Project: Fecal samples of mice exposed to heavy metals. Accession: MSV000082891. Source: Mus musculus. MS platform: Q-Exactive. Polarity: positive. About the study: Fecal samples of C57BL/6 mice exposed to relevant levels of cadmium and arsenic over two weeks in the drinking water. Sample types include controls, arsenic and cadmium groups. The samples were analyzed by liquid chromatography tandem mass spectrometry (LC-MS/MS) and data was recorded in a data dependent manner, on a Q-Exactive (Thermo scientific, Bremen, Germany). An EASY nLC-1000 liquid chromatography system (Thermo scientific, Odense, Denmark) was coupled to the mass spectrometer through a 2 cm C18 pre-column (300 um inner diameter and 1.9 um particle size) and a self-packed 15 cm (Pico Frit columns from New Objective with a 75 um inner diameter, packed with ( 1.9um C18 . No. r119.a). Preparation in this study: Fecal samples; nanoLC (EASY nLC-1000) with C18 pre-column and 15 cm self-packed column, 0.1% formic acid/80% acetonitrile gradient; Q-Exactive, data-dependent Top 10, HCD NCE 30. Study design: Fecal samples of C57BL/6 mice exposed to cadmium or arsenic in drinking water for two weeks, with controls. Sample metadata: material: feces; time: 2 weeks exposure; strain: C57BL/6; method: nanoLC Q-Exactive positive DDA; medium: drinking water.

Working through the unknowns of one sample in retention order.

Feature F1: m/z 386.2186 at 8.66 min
M [5-20%]: 60.0818 [C3H10N+]	72.0816 [C4H10N+]	84.0815 [C5H10N+]	85.0291 [C4H5O2+]	86.0972 [C5H12N+]	110.0718	114.0668	116.0711 [C5H10NO2+]	121.1017 [C9H13+]	130.0867 [C6H12NO2+]	136.0762 [C8H10NO+] | S [above 20% of base peak]: 70.0660 [C4H8N+]	267.1235 [C14H19O5+]	386.2188 [C19H32NO7+ (precursor)]
ID: Tentative composition C19H32NO7+. (p = 0.57)

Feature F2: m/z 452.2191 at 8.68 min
S [above 20% of base peak]: 70.0669	72.0826	84.0826	86.0982	110.0720 [C5H8N3+]	116.0712 [C5H10NO2+]	129.1392 [C7H17N2+]	130.0868 [C6H12NO2+]	147.1133 [C6H15N2O2+]	281.0818 [C17H13O4+]	307.0612 [C18H11O5+]	364.1189 [C21H18NO5+ (C4H12N2 lost)]	435.1927 [C25H27N2O5+ (NH3 lost)]	452.2184 [C25H30N3O5+ (precursor)]
ID: Tentative composition C25H30N3O5+. Another ion of the same compound would help confirm this. (p = 0.61)

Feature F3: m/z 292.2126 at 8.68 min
M [5-20%]: 118.0868 [C5H12NO2+]	148.1124 [C10H14N+]	220.1340 | S [above 20% of base peak]: 70.0660 [C4H8N+]	72.0816 [C4H10N+]	84.0815 [C5H10N+]	86.0972 [C5H12N+]	88.0400 [C3H6NO2+]	110.0719	116.0711 [C5H10NO2+]	120.0812 [C8H10N+]	274.2020 [C14H28NO4+ (H2O lost)]	275.1400	292.2128 [C14H30NO5+ (precursor)]
ID: C14H30NO5+; most likely C14H29NO5 as [M+H]+. No structure assigned. (p = 0.81)

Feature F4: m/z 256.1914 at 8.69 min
W [below 5%]: 72.0817 [C4H10N+]	86.0972 [C5H12N+]	110.0719	130.0868 [C6H12NO2+]	177.0666	238.1804 [C14H24NO2+ (H2O lost)] | M [5-20%]: 70.0660 [C4H8N+]	84.0816 [C5H10N+]	89.0605	116.0711 [C5H10NO2+]	133.0864	239.1499 | S [above 20% of base peak]: 238.0829	256.1911 [C14H26NO3+ (precursor)]
ID: Tentative composition C14H26NO3+. (p = 0.76)

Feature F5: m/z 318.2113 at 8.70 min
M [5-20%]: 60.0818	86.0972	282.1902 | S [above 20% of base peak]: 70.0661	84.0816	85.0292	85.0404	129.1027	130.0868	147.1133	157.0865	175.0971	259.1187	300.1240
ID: C15H29N2O5+; most likely C15H28N2O5 as [M+H]+. No structure assigned. The selected precursor is its M+1 isotope peak. (p = 0.79)

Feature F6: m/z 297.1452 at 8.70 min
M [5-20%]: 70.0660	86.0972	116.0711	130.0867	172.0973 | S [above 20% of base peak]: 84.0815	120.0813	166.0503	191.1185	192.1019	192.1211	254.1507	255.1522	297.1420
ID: Candidate ion formulas, none certain: C14H21N2O5+ (score 0.86, explains 68%). If right, neutral C14H20N2O5, [M+H]+. Assuming C14H21N2O5+: fragments: 192.1019 C11H14NO2+, 191.1185 C11H15N2O+, 172.0973 C8H14NO3+, 166.0503 C8H8NO3+, 130.0867 C6H12NO2+, 120.0813 C8H10N+, 116.0711 C5H10NO2+, 86.0972 C5H12N+, 84.0815 C5H10N+, 70.0660 C4H8N+.

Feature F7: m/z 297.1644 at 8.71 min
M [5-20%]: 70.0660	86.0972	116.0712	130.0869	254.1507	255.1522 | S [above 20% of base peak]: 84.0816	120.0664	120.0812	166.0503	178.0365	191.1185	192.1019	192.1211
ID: Fragments with one fitting formula: 130.0869 C6H12NO2+, 120.0812 C8H10N+, 116.0712 C5H10NO2+, 86.0972 C5H12N+, 84.0816 C5H10N+, 70.0660 C4H8N+. Often a marker: 120.0812 (phenylalanine immonium), 84.0816 (lysine or pipecolate immonium), 70.0660 (proline immonium); isomers are possible.

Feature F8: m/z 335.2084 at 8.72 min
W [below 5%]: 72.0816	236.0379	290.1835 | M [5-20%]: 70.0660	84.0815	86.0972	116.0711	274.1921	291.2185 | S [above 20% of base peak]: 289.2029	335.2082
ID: Losses from the precursor: CO2 to 291.2185, CH2O2 to 289.2029. Candidate ion formulas, none certain: C17H27N4O3+ (score 0.75, explains 92%). If right, neutral C17H26N4O3, [M+H]+. Assuming C17H27N4O3+: peaks explained: 291.2185 C16H27N4O+, 289.2029 C16H25N4O+, 274.1921 C16H24N3O+, 116.0711 C5H10NO2+, 86.0972 C5H12N+, 84.0815 C5H10N+, 72.0816 C4H10N+, 70.0660 C4H8N+.

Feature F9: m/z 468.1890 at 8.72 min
M [5-20%]: 95.0610 [C5H7N2+]	114.0667 [C4H8N3O+]	173.1290 [C8H17N2O2+]	180.0773 [C8H10N3O2+]	201.1239 [C9H17N2O3+] | S [above 20% of base peak]: 70.0660 [C4H8N+]	84.0815 [C5H10N+]	116.0711 [C5H10NO2+]	120.0813 [C8H10N+]	311.1035 [C17H15N2O4+]	390.1458 [C22H20N3O4+ (CH6N2O2 lost)]	408.1565 [C22H22N3O5+ (CH4N2O lost)]	409.1402 [C22H21N2O6+ (CH5N3 lost)]	468.1894 [C23H26N5O6+ (precursor)]
ID: C23H26N5O6+; most likely C23H25N5O6 as [M+H]+. No structure assigned. (p = 0.77)

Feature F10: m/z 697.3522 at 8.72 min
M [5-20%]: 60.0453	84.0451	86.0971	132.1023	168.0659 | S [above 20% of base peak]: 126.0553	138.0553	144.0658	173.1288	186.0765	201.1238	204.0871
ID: Fragments with one fitting formula: 144.0658 C6H10NO3+, 86.0971 C5H12N+, 84.0451 C4H6NO+, 60.0453 C2H6NO+. Often a marker: 84.0451 (glutamate or glutamine fragment); isomers are possible.

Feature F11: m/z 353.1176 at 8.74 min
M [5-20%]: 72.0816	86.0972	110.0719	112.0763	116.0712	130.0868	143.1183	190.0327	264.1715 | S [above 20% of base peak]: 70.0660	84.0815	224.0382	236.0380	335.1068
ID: Losses from the precursor: H2O to 335.1068. Candidate ion formulas, none certain: C16H21N2O5S+ (score 0.69, explains 93%). If right, neutral C16H20N2O5S, [M+H]+. Assuming C16H21N2O5S+: fragments: 335.1068 C16H19N2O4S+, 236.0380 C11H10NO3S+, 224.0382 C10H10NO3S+, 190.0327 C10H8NOS+, 143.1183 C7H15N2O+, 130.0868 C6H12NO2+, 116.0712 C5H10NO2+, 112.0763 C6H10NO+, 86.0972 C5H12N+, 84.0815 C5H10N+, 72.0816 C4H10N+, 70.0660 C4H8N+.

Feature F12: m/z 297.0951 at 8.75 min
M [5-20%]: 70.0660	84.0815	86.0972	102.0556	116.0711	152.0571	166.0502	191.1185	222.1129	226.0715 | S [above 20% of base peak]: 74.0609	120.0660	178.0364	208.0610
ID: Fragments with one fitting formula: 120.0660 C4H10NO3+, 116.0711 C5H10NO2+, 102.0556 C4H8NO2+, 86.0972 C5H12N+, 84.0815 C5H10N+, 74.0609 C3H8NO+, 70.0660 C4H8N+.

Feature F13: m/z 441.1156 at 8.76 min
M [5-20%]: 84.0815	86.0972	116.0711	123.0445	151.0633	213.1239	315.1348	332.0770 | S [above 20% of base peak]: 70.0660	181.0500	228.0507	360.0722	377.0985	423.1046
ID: Losses from the precursor: H2O to 423.1046. Candidate ion formulas, none certain: C18H21N2O11+ (score 0.74, explains 100%). If right, neutral C18H20N2O11, [M+H]+. Assuming C18H21N2O11+: fragments: 423.1046 C18H19N2O10+, 377.0985 C17H17N2O8+, 360.0722 C17H14NO8+, 332.0770 C16H14NO7+, 228.0507 C9H10NO6+, 213.1239 C10H17N2O3+, 181.0500 C9H9O4+, 123.0445 C7H7O2+, 116.0711 C5H10NO2+, 86.0972 C5H12N+, 84.0815 C5H10N+, 70.0660 C4H8N+.

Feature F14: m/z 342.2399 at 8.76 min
M [5-20%]: 86.0608 [C4H8NO+]	197.1292 [C10H17N2O2+]	211.1449 [C11H19N2O2+]	249.0875 | S [above 20% of base peak]: 70.0660 [C4H8N+]	72.0817 [C4H10N+]	84.0816 [C5H10N+]	86.0972 [C5H12N+]	114.0668 [C4H8N3O+]	116.0712 [C5H10NO2+]	134.0969 [C9H12N+]	199.1812 [C11H23N2O+]	229.1553 [C11H21N2O3+]	342.2401 [C17H32N3O4+ (precursor)]
ID: C17H32N3O4+; most likely C17H31N3O4 as [M+H]+. No structure assigned. Class: Carboxylic acids and derivatives. (p = 0.94).
Candidates for C17H31N3O4 [M+H]+, with the chance of each: 0.13 diprotin A, CCC(C)C(N)C(=O)N1CCCC1C(=O)NC(C(=O)O)C(C)CC | 0.05 Ile-Leu-Pro, CCC(C)C(N)C(=O)NC(CC(C)C)C(=O)N1CCCC1C(=O)O | 0.04 Ile-Ile-Pro, CCC(C)C(N)C(=O)NC(C(=O)N1CCCC1C(=O)O)C(C)CC | 0.78 not listed

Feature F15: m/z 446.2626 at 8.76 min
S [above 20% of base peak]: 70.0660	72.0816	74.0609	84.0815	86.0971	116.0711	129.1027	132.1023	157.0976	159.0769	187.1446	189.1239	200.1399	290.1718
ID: Fragments with one fitting formula: 159.0769 C6H11N2O3+, 116.0711 C5H10NO2+, 86.0971 C5H12N+, 84.0815 C5H10N+, 74.0609 C3H8NO+, 72.0816 C4H10N+, 70.0660 C4H8N+. Often a marker: 86.0971 (leucine or isoleucine immonium), 84.0815 (lysine or pipecolate immonium), 70.0660 (proline immonium); isomers are possible.

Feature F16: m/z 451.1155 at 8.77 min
M [5-20%]: 296.1070 [C13H18N3O3S+]	451.1137 [C16H27N4O5S3+ (precursor)] | S [above 20% of base peak]: 70.0660 [C4H8N+]	84.0815 [C5H10N+]	116.0710 [C5H10NO2+]	130.0866 [C6H12NO2+]	131.0165 [C5H7O2S+]	136.0760 [C8H10NO+]	137.0711 [C7H9N2O+]	147.1131 [C6H15N2O2+]	200.0857 [C8H14N3OS+]	282.0913 [C12H16N3O3S+]	298.1227 [C13H20N3O3S+]	330.0947 [C13H20N3O3S2+]
ID: Tentative composition C16H27N4O5S3+. (p = 0.60)

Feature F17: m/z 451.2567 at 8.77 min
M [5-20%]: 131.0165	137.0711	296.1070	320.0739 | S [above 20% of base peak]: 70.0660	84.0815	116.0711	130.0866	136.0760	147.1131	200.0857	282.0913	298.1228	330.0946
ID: Fragments with one fitting formula: 147.1131 C6H15N2O2+, 116.0711 C5H10NO2+, 84.0815 C5H10N+, 70.0660 C4H8N+. Often a marker: 84.0815 (lysine or pipecolate immonium), 70.0660 (proline immonium); isomers are possible.

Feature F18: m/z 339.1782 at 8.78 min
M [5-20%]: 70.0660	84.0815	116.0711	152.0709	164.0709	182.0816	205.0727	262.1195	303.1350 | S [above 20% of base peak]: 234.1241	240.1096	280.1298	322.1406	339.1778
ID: Fragments with one fitting formula: 116.0711 C5H10NO2+, 84.0815 C5H10N+, 70.0660 C4H8N+. Often a marker: 70.0660 (proline immonium); isomers are possible.

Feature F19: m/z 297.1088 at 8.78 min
W [below 5%]: 74.0609 [C3H8NO+]	166.0502 [C8H8NO3+] | M [5-20%]: 70.0660 [C4H8N+]	84.0815 [C5H10N+]	120.0660 [C4H10NO3+]	226.0715 [C10H12NO5+ (C3H5NO lost)] | S [above 20% of base peak]: 178.0365 [C5H8NO6+]	208.0609 [C10H10NO4+ (C3H7NO2 lost)]
ID: C13H17N2O6+; most likely C13H16N2O6 as [M+H]+. No structure assigned. (p = 0.86)

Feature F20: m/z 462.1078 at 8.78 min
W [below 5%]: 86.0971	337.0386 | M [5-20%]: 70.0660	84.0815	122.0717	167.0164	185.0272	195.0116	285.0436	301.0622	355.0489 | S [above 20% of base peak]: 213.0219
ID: Candidate ion formulas, none certain: C17H14F2N9O5+ (score 0.63, explains 100%); C18H24NO11S+ (score 0.24, explains 92%); C19H20N5O7S+ (score 0.12, explains 100%). If right, neutral C17H13F2N9O5, [M+H]+. Assuming C17H14F2N9O5+: peaks explained: 122.0717 C6H8N3+, 84.0815 C5H10N+, 70.0660 C4H8N+.

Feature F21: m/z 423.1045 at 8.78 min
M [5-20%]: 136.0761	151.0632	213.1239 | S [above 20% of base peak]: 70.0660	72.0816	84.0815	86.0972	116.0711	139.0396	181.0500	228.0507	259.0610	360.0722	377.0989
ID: Losses from the precursor: CH2O2 to 377.0989. Candidate ion formulas, none certain: C18H19N2O10+ (score 0.80, explains 89%); C19H23N2O5S2+ (score 0.19, explains 93%). If right, neutral C18H18N2O10, [M+H]+. Assuming C18H19N2O10+: fragment formulas: 377.0989 C17H17N2O8+, 360.0722 C17H14NO8+, 259.0610 C14H11O5+, 228.0507 C9H10NO6+, 181.0500 C9H9O4+, 139.0396 C7H7O3+, 136.0761 C8H10NO+, 116.0711 C5H10NO2+, 86.0972 C5H12N+, 84.0815 C5H10N+, 72.0816 C4H10N+, 70.0660 C4H8N+.

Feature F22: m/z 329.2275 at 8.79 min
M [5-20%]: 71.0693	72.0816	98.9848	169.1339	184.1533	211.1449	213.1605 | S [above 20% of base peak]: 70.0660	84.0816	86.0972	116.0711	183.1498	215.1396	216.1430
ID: Fragments with one fitting formula: 116.0711 C5H10NO2+, 86.0972 C5H12N+, 84.0816 C5H10N+, 72.0816 C4H10N+, 70.0660 C4H8N+. Often a marker: 86.0972 (leucine or isoleucine immonium), 84.0816 (lysine or pipecolate immonium), 70.0660 (proline immonium); isomers are possible.

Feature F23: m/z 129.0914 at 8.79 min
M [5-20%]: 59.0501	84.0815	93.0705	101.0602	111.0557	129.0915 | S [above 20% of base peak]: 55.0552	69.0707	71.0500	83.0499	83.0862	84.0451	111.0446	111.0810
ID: Losses from the precursor: H2O to 111.0810, CH2O2 to 83.0862, C2H6O to 83.0499, C2H4O2 to 69.0707. Fragments with one fitting formula: 111.0810 C7H11O+, 101.0602 C5H9O2+, 84.0815 C5H10N+, 84.0451 C4H6NO+, 83.0862 C6H11+, 83.0499 C5H7O+, 71.0500 C4H7O+, 69.0707 C5H9+, 59.0501 C3H7O+, 55.0552 C4H7+. Often a marker: 84.0451 (glutamate or glutamine fragment); isomers are possible.

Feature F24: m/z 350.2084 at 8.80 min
M [5-20%]: 72.0816 [C4H10N+]	110.0719 [C5H8N3+]	123.0557 [C6H7N2O+]	203.1396 [C9H19N2O3+]	207.1132 [C11H15N2O2+]	332.1985 [C18H26N3O3+ (H2O lost)] | S [above 20% of base peak]: 70.0660 [C4H8N+]	84.0815 [C5H10N+]	86.0971 [C5H12N+]	116.0711 [C5H10NO2+]	120.0812 [C8H10N+]	143.0819 [C6H11N2O2+]	191.0854	233.1652 [C14H21N2O+]
ID: [M+H]+ of C18H27N3O4; a weak lead is Leu-Ala-Phe, CC(C)CC(N)C(=O)NC(C)C(=O)NC(Cc1ccccc1)C(=O)O or something close to it. (p = 0.52)

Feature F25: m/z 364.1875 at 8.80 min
M [5-20%]: 72.0817 [C4H10N+]	110.0719 [C5H8N3+]	130.0869 [C6H12NO2+]	217.1353 [C13H17N2O+]	346.1486 | S [above 20% of base peak]: 70.0660 [C4H8N+]	84.0816 [C5H10N+]	86.0972 [C5H12N+]	114.0667 [C4H8N3O+]	116.0711 [C5H10NO2+]	120.0813 [C8H10N+]	122.0275	217.1191 [C9H17N2O4+]	221.1290 [C12H17N2O2+]
ID: [M+H]+ of C18H25N3O5; a weak lead is Thr-Phe-Pro, CC(O)C(N)C(=O)NC(Cc1ccccc1)C(=O)N1CCCC1C(=O)O or something close to it. Class: Carboxylic acids and derivatives. (p = 0.51).
Candidates for C18H25N3O5 [M+H]+, with the chance of each: 0.41 Thr-Phe-Pro, CC(O)C(N)C(=O)NC(Cc1ccccc1)C(=O)N1CCCC1C(=O)O | 0.04 Pro-Thr-Phe, CC(O)C(NC(=O)C1CCCN1)C(=O)NC(Cc1ccccc1)C(=O)O | 0.03 Phe-Thr-Pro, CC(O)C(NC(=O)C(N)Cc1ccccc1)C(=O)N1CCCC1C(=O)O | 0.52 not listed

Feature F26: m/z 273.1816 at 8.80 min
W [below 5%]: 84.0804 [C5H10N+]	99.0558 [C4H7N2O+]	160.1084	175.1116 [C12H15O+ (CH10N2O3 lost)]	182.1544 [C11H20NO+ (C2H5NO3 lost)]	184.1336 [C10H18NO2+ (C3H7NO2 lost)]	192.1388 [C12H18NO+ (CH7NO3 lost)] | M [5-20%]: 193.1224 [C12H17O2+ (CH8N2O2 lost)]	210.1492 [C12H20NO2+ (CH5NO2 lost)]	211.1311	219.1496 [C13H19N2O+ (3 H2O lost)]	237.1601 [C13H21N2O2+ (2 H2O lost)] | S [above 20% of base peak]: 255.1706 [C13H23N2O3+ (H2O lost)]	273.1810 [C13H25N2O4+ (precursor)]
ID: C13H25N2O4+; most likely C13H24N2O4 as [M+H]+. No structure assigned. (p = 0.88)

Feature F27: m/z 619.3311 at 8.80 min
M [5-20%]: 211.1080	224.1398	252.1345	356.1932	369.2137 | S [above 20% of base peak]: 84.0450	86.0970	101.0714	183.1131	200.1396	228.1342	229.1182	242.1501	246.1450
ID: Fragments with one fitting formula: 101.0714 C4H9N2O+, 86.0970 C5H12N+, 84.0450 C4H6NO+. Often a marker: 86.0970 (leucine or isoleucine immonium), 84.0450 (glutamate or glutamine fragment); isomers are possible.

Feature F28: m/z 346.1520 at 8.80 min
M [5-20%]: 70.0660 [C4H8N+]	72.0816 [C4H10N+]	84.0815 [C5H10N+]	86.0972 [C5H12N+]	110.0718 [C5H8N3+]	116.0711 [C5H10NO2+]	130.0867 [C6H12NO2+]	156.0772 [C6H10N3O2+]	283.1201 [C15H15N4O2+ (CH5NO2 lost)]	304.1299 [C15H18N3O4+ (CH2N2 lost)] | S [above 20% of base peak]: 287.1033 [C15H15N2O4+ (CH5N3 lost)]	329.1252 [C16H17N4O4+ (NH3 lost)]	346.1519 [C16H20N5O4+ (precursor)]
ID: Tentative composition C16H20N5O4+. (p = 0.63)

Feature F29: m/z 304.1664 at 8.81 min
M [5-20%]: 70.0660 [C4H8N+]	72.0816 [C4H10N+]	84.0815 [C5H10N+]	116.0711 [C5H10NO2+]	212.0744	256.0643	259.1446 [C15H19N2O2+ (CH3NO lost)]	286.0574 | S [above 20% of base peak]: 130.0655 [C9H8N+]	132.0812 [C9H10N+]	144.0811 [C10H10N+]	159.0920 [C10H11N2+]	170.0604 [C11H8NO+]	287.1396 [C16H19N2O3+ (NH3 lost)]
ID: [M+H]+ of C16H21N3O3; probably tryptophylvaline, CC(C)C(NC(=O)C(N)Cc1c[nH]c2ccccc12)C(=O)O or a near isomer. Class: Carboxylic acids and derivatives. (p = 0.72).
Candidates for C16H21N3O3 [M+H]+, with the chance of each: 0.72 tryptophylvaline, CC(C)C(NC(=O)C(N)Cc1c[nH]c2ccccc12)C(=O)O | 0.28 not listed
